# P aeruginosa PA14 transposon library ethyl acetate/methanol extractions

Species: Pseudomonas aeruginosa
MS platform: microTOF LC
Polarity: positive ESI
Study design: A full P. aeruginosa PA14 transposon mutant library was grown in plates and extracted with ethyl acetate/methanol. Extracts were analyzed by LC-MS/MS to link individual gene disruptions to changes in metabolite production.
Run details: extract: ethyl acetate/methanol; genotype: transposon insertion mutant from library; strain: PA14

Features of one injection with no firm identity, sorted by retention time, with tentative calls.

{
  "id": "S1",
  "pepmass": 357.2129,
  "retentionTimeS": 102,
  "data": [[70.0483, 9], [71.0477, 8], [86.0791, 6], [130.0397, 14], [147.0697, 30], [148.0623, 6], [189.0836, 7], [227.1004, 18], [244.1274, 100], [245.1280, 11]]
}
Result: C16H29N4O5+; most likely C16H28N4O5 as [M+H]+. No structure assigned. This scan alone may not settle the call. Estimated probability 0.90.
Ranked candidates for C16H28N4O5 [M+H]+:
Ile-Pro-Gln, CCC(C)C(N)C(=O)N1CCCC1C(=O)NC(CCC(N)=O)C(=O)O: 10%
Leu-Pro-Gln, CC(C)CC(N)C(=O)N1CCCC1C(=O)NC(CCC(N)=O)C(=O)O: 7%
something else: 83%

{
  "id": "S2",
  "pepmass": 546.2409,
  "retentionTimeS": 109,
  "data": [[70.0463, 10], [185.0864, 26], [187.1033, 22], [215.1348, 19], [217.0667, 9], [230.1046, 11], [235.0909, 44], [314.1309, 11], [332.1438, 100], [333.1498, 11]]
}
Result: C22H36N5O11+; most likely C22H35N5O11 as [M+H]+. No structure assigned. Class: Polypeptides. This scan alone may not settle the call. Estimated probability 0.88.
Ranked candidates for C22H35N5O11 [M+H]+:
CC(C)C(NC(=O)C(N)CC(=O)O)C(=O)N1CCCC1C(=O)NC(CO)C(=O)NC(CCC(=O)O)C(=O)O (in silico): 9%
CC(C)C(N)C(=O)NC(CC(=O)O)C(=O)N1CCCC1C(=O)NC(CO)C(=O)NC(CCC(=O)O)C(=O)O (in silico): 3%
something else: 88%

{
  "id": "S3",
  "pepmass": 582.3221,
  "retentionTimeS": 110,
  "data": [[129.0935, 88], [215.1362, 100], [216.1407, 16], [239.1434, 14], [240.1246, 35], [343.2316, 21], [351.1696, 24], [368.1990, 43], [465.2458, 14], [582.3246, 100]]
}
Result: C26H44N7O8+; most likely C26H43N7O8 as [M+H]+. No structure assigned. This scan alone may not settle the call. Estimated probability 0.84.

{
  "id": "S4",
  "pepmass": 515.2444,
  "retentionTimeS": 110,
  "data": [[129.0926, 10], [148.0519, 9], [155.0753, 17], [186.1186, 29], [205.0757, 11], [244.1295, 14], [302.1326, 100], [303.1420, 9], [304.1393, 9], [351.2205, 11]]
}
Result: C21H35N6O9+; most likely C21H34N6O9 as [M+H]+. No structure assigned. This scan alone may not settle the call. Estimated probability 0.80.

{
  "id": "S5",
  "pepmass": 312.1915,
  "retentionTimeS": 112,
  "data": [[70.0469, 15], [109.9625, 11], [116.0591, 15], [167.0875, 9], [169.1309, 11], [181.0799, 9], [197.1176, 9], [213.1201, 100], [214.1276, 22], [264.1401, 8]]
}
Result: Ion formula probably C15H26N3O4+. Some main peaks are unassigned, so the spectrum may be mixed.

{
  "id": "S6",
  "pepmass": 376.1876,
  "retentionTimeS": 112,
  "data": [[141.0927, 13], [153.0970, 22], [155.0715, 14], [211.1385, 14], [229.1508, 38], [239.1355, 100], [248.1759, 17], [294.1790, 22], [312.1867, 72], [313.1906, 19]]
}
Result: Ion formula probably C19H26N3O5+. This scan alone may not settle the call. Some main peaks are unassigned, so the spectrum may be mixed.

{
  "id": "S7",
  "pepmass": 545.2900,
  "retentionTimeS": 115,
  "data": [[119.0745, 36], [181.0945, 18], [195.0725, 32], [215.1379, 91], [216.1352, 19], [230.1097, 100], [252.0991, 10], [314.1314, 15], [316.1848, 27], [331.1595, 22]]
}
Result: C23H41N6O9+; most likely C23H40N6O9 as [M+H]+. No structure assigned. This scan alone may not settle the call. Estimated probability 0.82.
Ranked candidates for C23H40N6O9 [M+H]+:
CC(C)C(NC(=O)C1CCCN1C(=O)C(NC(=O)C(CCC(N)=O)NC(=O)C(N)C(C)O)C(C)O)C(=O)O (in silico): 15%
something else: 85%

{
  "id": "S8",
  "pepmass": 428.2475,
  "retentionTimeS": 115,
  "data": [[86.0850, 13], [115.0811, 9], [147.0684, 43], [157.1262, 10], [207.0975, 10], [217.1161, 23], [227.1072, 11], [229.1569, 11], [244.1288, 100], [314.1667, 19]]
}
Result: C19H34N5O6+; most likely C19H33N5O6 as [M+H]+. No structure assigned. This scan alone may not settle the call. Estimated probability 0.79.
Ranked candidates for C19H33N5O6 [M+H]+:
CCC(C)C(NC(=O)C(C)N)C(=O)N1CCCC1C(=O)NC(CCC(N)=O)C(=O)O (in silico): 9%
CC(C)CC(NC(=O)C(C)N)C(=O)N1CCCC1C(=O)NC(CCC(N)=O)C(=O)O (in silico): 6%
something else: 85%

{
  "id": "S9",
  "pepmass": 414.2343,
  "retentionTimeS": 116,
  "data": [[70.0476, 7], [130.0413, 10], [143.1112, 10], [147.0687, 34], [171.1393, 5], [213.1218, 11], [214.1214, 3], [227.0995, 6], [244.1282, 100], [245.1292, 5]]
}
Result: Ion formula probably C18H32N5O6+. This scan alone may not settle the call. Estimated probability 0.73.

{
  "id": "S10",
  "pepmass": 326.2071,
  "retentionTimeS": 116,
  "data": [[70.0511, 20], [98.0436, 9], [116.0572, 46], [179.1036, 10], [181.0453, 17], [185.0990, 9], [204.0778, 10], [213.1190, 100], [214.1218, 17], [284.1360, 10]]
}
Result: Ion formula probably C16H28N3O4+. This scan alone may not settle the call. Some main peaks are unassigned, so the spectrum may be mixed.

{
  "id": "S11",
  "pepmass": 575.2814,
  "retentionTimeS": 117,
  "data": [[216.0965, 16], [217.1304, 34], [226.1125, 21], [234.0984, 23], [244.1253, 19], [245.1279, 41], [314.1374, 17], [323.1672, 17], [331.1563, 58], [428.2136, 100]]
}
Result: [M+H]+ of C27H38N6O8; probably NC(=O)CCC(NC(=O)C1CCCN1C(=O)C1CCCN1C(=O)C(N)Cc1ccccc1)C(=O)NC(CO)C(=O)O or a near isomer. Class: Polypeptides. This scan alone may not settle the call. Estimated probability 0.72.
Ranked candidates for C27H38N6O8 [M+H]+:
NC(=O)CCC(NC(=O)C1CCCN1C(=O)C1CCCN1C(=O)C(N)Cc1ccccc1)C(=O)NC(CO)C(=O)O: 72%
something else: 28%

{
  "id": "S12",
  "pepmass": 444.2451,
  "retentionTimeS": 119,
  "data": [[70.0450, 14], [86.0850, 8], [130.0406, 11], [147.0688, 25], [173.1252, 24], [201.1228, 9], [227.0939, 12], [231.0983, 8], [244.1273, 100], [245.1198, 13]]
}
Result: C19H34N5O7+; most likely C19H33N5O7 as [M+H]+. No structure assigned. This scan alone may not settle the call. Estimated probability 0.85.

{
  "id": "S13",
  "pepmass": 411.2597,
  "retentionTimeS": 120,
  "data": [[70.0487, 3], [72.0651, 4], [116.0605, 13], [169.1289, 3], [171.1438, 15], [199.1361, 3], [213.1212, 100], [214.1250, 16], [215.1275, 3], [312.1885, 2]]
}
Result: [M+H]+ of C20H34N4O5; a weak lead is CC(C)C(N)C(=O)NC(C(=O)N1CCCC1C(=O)N1CCCC1C(=O)O)C(C)C or something close to it. Class: Polypeptides. This scan alone may not settle the call. Estimated probability 0.57.
Ranked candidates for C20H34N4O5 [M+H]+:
CC(C)C(N)C(=O)NC(C(=O)N1CCCC1C(=O)N1CCCC1C(=O)O)C(C)C: 57%
something else: 43%

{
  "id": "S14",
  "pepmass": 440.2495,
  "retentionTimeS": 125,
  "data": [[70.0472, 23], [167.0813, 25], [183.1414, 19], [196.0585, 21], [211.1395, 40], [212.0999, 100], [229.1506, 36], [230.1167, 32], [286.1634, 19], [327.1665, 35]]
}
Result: C20H34N5O6+; most likely C20H33N5O6 as [M+H]+. No structure assigned. This scan alone may not settle the call. Estimated probability 0.88.
Ranked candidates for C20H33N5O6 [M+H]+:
CCC(C)C(N)C(=O)N1CCCC1C(=O)NC(CC(N)=O)C(=O)N1CCCC1C(=O)O (in silico): 5%
CC(C)CC(N)C(=O)N1CCCC1C(=O)NC(CC(N)=O)C(=O)N1CCCC1C(=O)O (in silico): 5%
something else: 90%

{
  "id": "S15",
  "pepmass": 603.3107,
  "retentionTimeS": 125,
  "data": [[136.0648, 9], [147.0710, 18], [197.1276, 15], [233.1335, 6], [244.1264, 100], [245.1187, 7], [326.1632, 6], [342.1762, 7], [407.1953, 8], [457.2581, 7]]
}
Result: [M+H]+ of C29H42N6O8; a weak lead is CC(C)C(N)C(=O)N1CCCC1C(=O)NC(Cc1ccc(O)cc1)C(=O)N1CCCC1C(=O)NC(CCC(N)=O)C(=O)O or something close to it. This scan alone may not settle the call. Estimated probability 0.54.
Ranked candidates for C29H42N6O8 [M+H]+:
CC(C)C(N)C(=O)N1CCCC1C(=O)NC(Cc1ccc(O)cc1)C(=O)N1CCCC1C(=O)NC(CCC(N)=O)C(=O)O: 54%
something else: 46%
